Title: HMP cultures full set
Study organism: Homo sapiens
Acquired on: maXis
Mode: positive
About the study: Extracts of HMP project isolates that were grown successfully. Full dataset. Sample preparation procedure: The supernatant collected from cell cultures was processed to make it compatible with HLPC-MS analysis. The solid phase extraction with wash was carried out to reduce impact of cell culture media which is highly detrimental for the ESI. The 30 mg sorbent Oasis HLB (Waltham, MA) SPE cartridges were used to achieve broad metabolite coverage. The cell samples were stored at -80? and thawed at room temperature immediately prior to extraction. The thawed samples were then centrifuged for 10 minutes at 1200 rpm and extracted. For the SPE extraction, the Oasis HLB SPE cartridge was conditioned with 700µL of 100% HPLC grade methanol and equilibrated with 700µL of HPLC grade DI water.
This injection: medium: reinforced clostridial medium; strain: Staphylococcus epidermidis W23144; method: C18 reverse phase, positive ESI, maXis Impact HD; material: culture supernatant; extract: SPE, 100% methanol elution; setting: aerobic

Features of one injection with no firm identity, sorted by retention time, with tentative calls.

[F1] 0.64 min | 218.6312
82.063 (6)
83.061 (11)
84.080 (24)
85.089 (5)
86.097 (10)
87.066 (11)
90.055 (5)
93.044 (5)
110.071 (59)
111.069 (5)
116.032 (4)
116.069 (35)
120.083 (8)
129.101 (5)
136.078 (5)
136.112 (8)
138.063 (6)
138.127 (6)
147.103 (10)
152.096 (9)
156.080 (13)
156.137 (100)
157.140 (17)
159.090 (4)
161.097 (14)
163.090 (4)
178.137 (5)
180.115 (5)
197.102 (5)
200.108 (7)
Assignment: No confident match or formula.

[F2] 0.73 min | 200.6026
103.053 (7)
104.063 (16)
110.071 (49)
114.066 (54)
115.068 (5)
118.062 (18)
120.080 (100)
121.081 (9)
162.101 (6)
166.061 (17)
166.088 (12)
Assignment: No confident match or formula.

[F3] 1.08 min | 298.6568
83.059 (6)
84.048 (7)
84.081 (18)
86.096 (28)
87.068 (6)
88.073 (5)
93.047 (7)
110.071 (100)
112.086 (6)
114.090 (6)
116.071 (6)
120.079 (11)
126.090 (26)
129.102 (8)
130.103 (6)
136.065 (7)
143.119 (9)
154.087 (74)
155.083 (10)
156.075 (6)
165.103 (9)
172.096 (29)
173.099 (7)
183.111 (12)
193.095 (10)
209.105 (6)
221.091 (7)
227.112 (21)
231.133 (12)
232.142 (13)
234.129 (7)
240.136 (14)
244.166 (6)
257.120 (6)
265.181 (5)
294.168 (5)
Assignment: Small ions: 86.096 C5H12N+, 84.081 C5H10N+. Often a marker: 86.096 (leucine or isoleucine immonium), 84.081 (lysine or pipecolate immonium); isomers are possible.

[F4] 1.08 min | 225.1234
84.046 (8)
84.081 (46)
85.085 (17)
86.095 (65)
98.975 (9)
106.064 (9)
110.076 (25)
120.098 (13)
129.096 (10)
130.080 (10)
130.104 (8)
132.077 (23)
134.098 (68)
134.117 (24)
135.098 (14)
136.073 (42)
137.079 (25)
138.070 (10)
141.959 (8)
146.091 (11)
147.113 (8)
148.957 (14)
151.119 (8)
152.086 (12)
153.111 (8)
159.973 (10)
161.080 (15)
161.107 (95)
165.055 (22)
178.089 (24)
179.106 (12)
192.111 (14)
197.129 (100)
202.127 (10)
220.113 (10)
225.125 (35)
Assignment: Neutral losses: CO to 197.129, CH2O2 + H2O to 161.107. Best ion formula, uncertain: C11H17N2O3+.

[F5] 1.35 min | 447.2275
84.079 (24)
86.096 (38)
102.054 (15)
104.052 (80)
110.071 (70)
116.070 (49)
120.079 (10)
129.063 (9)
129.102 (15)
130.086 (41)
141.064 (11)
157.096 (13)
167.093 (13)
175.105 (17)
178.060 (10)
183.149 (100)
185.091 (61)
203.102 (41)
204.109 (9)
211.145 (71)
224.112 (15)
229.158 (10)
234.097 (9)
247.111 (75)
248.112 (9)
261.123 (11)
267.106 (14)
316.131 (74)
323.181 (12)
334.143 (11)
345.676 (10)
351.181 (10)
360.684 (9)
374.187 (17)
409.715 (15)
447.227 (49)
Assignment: Main product ions: 316.131 C13H22N3O4S+, 247.111 C10H19N2O3S+, 183.149 C10H19N2O+, 104.052 C4H10NS+. C19H35N4O6S+; most likely C19H34N4O6S as [M+H]+. No structure assigned.

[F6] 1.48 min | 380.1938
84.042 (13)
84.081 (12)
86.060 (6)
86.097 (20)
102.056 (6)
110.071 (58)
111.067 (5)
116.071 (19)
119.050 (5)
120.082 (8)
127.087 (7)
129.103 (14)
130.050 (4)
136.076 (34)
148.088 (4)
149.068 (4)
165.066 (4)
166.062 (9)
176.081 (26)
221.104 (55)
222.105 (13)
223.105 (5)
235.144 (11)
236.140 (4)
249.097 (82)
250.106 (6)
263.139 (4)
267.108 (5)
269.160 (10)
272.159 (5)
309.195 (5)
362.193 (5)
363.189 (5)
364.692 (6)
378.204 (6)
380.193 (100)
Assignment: C17H26N5O5+; most likely C17H25N5O5 as [M+H]+. No structure assigned. Likely class: Polypeptides.

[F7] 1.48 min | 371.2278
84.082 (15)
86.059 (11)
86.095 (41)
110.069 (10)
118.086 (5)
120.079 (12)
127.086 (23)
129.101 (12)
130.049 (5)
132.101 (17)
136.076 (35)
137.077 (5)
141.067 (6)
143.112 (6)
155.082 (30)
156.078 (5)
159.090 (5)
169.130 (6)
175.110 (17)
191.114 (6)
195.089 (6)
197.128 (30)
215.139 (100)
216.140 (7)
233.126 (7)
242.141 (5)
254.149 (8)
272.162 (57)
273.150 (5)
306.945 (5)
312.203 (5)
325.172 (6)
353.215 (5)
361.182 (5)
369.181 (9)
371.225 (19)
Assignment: Ion formula C17H31N4O5+; adduct and structure open. This scan alone may not settle the call.
Possible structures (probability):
  Glu-Lys-Leu, CC(C)CC(NC(=O)C(CCCCN)NC(=O)C(N)CCC(=O)O)C(=O)O as [M+H-H2O]+ 5%
  CC(C)CC(NC(=O)C(CCCCN)NC(=O)C1CCC(=O)N1)C(=O)O as [M+H]+ (in silico) 4%
  Glu-Lys-Ile, CCC(C)C(NC(=O)C(CCCCN)NC(=O)C(N)CCC(=O)O)C(=O)O as [M+H-H2O]+ 4%
  other 87%

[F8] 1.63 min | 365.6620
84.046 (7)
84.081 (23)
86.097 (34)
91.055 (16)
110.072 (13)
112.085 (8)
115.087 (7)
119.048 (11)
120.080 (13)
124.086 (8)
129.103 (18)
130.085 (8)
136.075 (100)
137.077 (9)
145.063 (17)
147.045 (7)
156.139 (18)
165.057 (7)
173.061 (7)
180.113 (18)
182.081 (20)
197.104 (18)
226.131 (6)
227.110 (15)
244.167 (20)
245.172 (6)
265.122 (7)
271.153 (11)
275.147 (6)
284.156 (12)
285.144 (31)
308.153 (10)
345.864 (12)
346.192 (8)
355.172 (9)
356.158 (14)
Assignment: Small ions: 156.139 C9H18NO+, 115.087 C5H11N2O+, 91.055 C7H7+, 86.097 C5H12N+, 84.081 C5H10N+. Often a marker: 91.055 (benzyl or tropylium), 86.097 (leucine or isoleucine immonium), 84.081 (lysine or pipecolate immonium); isomers are possible.

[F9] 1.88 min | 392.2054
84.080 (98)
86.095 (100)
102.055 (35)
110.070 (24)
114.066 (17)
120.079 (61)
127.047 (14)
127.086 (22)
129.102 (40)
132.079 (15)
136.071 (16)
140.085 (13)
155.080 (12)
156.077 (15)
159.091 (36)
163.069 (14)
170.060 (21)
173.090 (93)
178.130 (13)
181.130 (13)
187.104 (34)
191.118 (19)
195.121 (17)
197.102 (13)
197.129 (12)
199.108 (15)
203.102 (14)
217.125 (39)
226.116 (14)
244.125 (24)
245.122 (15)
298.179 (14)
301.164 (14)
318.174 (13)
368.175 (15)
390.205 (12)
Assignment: Small ions: 159.091 C10H11N2+, 102.055 C4H8NO2+, 86.095 C5H12N+, 84.080 C5H10N+. Often a marker: 159.091 (tryptophan immonium), 86.095 (leucine or isoleucine immonium), 84.080 (lysine or pipecolate immonium); isomers are possible.

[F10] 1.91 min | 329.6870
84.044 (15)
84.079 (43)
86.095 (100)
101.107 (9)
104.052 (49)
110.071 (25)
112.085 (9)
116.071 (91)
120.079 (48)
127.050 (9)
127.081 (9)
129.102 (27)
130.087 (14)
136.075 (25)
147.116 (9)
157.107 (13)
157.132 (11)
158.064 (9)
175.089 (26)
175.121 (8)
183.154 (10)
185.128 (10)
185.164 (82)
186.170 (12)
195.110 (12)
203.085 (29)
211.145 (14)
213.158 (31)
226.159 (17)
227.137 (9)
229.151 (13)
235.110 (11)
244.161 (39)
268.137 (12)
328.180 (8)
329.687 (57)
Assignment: Small ions: 116.071 C5H10NO2+, 101.107 C5H13N2+, 86.095 C5H12N+, 84.044 C4H6NO+. Often a marker: 86.095 (leucine or isoleucine immonium), 84.044 (glutamate or glutamine fragment); isomers are possible.

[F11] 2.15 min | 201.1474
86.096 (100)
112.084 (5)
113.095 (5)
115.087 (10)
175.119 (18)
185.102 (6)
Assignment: No confident match or formula.

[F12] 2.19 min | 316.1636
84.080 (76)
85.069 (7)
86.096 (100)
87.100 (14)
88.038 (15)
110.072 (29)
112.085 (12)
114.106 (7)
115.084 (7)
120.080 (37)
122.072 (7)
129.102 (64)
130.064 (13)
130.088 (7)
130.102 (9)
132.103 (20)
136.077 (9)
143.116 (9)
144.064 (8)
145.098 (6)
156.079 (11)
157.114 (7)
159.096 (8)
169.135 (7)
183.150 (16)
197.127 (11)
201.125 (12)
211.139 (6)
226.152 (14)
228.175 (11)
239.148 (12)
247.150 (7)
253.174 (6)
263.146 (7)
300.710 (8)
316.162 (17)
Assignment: Small ions: 130.064 C9H8N+, 88.038 C3H6NO2+, 86.096 C5H12N+, 84.080 C5H10N+. Often a marker: 86.096 (leucine or isoleucine immonium), 84.080 (lysine or pipecolate immonium); isomers are possible.

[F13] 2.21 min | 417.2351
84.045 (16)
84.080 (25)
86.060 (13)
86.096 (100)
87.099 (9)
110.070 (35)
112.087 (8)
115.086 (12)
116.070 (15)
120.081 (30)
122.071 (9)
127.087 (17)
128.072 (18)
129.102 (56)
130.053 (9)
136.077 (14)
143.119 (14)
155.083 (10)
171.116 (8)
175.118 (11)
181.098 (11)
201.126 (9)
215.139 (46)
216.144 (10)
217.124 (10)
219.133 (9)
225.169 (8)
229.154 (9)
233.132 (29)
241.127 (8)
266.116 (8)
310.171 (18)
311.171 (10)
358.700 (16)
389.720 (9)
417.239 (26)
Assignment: Small ions: 116.070 C5H10NO2+, 86.096 C5H12N+, 86.060 C4H8NO+, 84.080 C5H10N+, 84.045 C4H6NO+. Often a marker: 86.096 (leucine or isoleucine immonium), 84.080 (lysine or pipecolate immonium), 84.045 (glutamate or glutamine fragment); isomers are possible.

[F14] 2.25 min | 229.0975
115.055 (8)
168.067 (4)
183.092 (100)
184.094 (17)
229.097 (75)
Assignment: Neutral losses: CH2O2 to 183.092. Likely CC1=NC(C(=O)O)Cc2c1[nH]c1ccccc21 (C13H12N2O2, [M+H]+).
Possible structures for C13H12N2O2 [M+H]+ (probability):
  CC1=NC(C(=O)O)Cc2c1[nH]c1ccccc21 72%
  other 28%

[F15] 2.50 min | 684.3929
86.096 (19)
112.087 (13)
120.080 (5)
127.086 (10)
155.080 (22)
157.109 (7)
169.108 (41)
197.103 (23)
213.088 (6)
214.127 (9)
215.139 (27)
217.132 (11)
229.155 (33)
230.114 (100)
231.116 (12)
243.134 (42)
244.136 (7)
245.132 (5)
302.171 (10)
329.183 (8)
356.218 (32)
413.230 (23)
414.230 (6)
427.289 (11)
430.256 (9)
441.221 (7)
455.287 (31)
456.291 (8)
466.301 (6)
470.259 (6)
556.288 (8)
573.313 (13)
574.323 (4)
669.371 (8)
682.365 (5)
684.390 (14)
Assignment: C31H54N7O10+; most likely C31H53N7O10 as [M+H]+. No structure assigned. Likely class: Carboxylic acids and derivatives. This scan alone may not settle the call.

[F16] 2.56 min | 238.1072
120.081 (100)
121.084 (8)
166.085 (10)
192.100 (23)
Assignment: C12H16NO4+; most likely C12H15NO4 as [M+H]+. No structure assigned. Likely class: Carboxylic acids and derivatives. This scan alone may not settle the call.
Possible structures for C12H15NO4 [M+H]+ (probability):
  N-lactoyl-phenylalanine, CC(O)C(=O)NC(Cc1ccccc1)C(=O)O 25%
  other 75%
